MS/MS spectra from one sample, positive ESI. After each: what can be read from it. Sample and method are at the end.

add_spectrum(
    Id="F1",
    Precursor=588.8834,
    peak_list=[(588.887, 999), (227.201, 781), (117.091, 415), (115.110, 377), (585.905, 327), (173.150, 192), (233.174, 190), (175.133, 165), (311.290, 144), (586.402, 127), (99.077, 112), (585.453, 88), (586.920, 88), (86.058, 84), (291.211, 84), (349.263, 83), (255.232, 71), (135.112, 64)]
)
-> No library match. No confident formula. Small ions: 135.112 C5H15N2O2+. Eluted at 8.5 min.

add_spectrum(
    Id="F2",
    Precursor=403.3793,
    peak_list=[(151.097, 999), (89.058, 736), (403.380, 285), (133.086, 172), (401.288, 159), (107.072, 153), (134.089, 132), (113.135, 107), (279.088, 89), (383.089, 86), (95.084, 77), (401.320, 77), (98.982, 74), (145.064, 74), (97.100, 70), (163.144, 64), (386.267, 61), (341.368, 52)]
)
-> Ion formula C24H51O4+; adduct and structure open. A better scan would help confirm this. Eluted at 8.5 min.

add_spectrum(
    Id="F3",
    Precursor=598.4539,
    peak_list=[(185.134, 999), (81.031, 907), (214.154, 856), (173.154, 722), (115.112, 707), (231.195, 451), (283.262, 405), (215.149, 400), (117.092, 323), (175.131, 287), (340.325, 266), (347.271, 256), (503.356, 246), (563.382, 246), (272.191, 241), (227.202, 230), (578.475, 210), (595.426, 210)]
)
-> Ion formula probably C30H64NO10+. A better scan would help confirm this. Eluted at 8.6 min.

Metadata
Organism or sample type: Homo sapiens
MS platform: maXis impact HD
Run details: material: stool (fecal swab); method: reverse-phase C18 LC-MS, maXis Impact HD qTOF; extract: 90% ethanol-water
Project: American Gut Phase 1 - Metabolomics
